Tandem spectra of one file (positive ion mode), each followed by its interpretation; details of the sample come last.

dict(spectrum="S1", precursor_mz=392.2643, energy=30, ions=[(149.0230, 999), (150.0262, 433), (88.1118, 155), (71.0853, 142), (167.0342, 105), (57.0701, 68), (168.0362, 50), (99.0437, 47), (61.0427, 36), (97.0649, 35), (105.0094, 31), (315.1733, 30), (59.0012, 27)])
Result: Best ion formula, uncertain: C19H38NO7+. Another ion of the same compound would help confirm this. Confidence 0.79. The spectrum may be mixed. tR 17.5 min.
Peak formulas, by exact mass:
- 57.0701: C4H9+
- 71.0853: C5H11+
- 88.1118: C5H14N+
- 99.0437: C5H7O2+
- 149.0230: C8H5O3+
- 167.0342: C8H7O4+

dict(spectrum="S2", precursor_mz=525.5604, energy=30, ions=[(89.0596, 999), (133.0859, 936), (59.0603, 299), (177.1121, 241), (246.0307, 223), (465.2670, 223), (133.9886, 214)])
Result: Low-mass fragments fit 133.0859 C6H13O3+, 89.0596 C4H9O2+, 59.0603 C2H7N2+. tR 17.5 min.

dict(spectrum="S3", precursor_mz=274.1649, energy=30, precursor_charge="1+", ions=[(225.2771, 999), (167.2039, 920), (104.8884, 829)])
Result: The ion is C13H24NO5+. This scan alone may not settle the call. The spectrum may be mixed. tR 17.5 min.

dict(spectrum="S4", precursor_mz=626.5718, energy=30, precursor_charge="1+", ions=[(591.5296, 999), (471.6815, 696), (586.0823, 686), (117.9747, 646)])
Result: Reads as inorganic or metal-containing ion. Confidence 0.65. tR 17.6 min.

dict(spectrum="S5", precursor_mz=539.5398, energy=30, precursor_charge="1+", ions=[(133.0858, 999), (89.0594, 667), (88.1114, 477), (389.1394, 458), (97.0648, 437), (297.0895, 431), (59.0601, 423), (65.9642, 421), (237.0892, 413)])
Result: Best ion formula, uncertain: C35H71O3+. This scan alone may not settle the call. The spectrum may be mixed. tR 17.5 min.

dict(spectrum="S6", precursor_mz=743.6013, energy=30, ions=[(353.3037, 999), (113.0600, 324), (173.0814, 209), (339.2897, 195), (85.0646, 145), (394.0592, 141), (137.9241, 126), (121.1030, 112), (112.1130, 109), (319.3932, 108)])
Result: Best ion formula, uncertain: C46H80NO6+. The spectrum may be mixed. tR 17.5 min.

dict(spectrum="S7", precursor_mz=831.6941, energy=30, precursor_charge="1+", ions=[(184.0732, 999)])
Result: C47H96N2O7P+; most likely C47H95N2O7P as [M+H]+. No structure assigned. Confidence 0.85. tR 17.5 min.
Peak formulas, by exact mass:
- 184.0732: C5H15NO4P+

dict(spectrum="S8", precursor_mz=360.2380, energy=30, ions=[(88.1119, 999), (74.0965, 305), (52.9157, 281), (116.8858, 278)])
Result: Best ion formula, uncertain: C18H34NO6+. Another ion of the same compound would help confirm this. Confidence 0.82. The spectrum may be mixed. tR 17.5 min.
Peak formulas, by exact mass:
- 74.0965: C4H12N+
- 88.1119: C5H14N+

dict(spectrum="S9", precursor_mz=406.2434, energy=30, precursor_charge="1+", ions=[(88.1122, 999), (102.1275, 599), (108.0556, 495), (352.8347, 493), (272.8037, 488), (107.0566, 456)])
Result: Best ion formula, uncertain: C19H36NO8+. This scan alone may not settle the call. Confidence 0.75. tR 17.6 min.

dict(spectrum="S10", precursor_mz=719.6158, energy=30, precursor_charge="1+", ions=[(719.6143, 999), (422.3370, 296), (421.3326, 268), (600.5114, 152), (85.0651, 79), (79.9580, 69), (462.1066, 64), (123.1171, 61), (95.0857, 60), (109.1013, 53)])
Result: Low-mass fragments fit 109.1013 C8H13+, 95.0857 C7H11+, 85.0651 C5H9O+. tR 17.6 min.

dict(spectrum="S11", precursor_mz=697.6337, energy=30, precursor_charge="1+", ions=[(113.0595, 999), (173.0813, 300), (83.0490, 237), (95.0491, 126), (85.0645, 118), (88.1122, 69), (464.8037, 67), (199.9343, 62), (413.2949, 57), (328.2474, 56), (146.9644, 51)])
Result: Low-mass fragments fit 173.0813 C9H9N4+, 113.0595 C6H9O2+, 95.0491 C6H7O+, 88.1122 C5H14N+, 85.0645 C5H9O+, 83.0490 C5H7O+. tR 17.6 min.

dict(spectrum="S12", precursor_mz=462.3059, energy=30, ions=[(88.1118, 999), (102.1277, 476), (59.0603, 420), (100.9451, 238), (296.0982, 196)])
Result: Low-mass fragments fit 102.1277 C6H16N+, 88.1118 C5H14N+, 59.0603 C2H7N2+. tR 17.5 min.

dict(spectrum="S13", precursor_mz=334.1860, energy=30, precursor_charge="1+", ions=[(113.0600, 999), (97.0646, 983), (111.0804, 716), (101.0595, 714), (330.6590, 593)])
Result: Best ion formula, uncertain: C15H28NO7+. This scan alone may not settle the call. Confidence 0.89. tR 17.6 min.
Peak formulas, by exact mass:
- 97.0646: C6H9O+
- 101.0595: C5H9O2+
- 111.0804: C7H11O+
- 113.0600: C6H9O2+

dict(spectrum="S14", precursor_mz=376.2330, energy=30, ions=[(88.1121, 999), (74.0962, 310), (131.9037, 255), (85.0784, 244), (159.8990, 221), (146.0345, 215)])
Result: Best ion formula, uncertain: C18H34NO7+. This scan alone may not settle the call. Confidence 0.83. tR 17.6 min.
Peak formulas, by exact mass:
- 74.0962: C4H12N+
- 88.1121: C5H14N+

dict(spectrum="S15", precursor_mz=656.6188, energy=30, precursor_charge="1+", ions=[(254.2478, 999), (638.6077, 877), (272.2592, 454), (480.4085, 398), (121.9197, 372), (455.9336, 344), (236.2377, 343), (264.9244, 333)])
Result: A weak lead: Cer 40:0;O4, C40H81NO5, [M+H]+. Confidence 0.69. tR 17.6 min.
Peak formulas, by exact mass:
- 236.2377: C16H30N+
- 254.2478: C16H32NO+
- 638.6077: C40H80NO4+ (loss of H2O)

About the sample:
Source: Caenorhabditis elegans
Instrument: Thermo Orbitrap ID-X Tribrid
Study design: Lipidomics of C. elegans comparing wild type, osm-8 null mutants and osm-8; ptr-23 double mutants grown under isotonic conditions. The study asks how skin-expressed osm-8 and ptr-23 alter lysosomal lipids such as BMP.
Sample: time: day 1 adult; medium: NGM plates with OP50, 51 mM NaCl; material: whole worms (day 1 adults); method: positive mode lipidomics, C18; genotype: wild type
Dataset: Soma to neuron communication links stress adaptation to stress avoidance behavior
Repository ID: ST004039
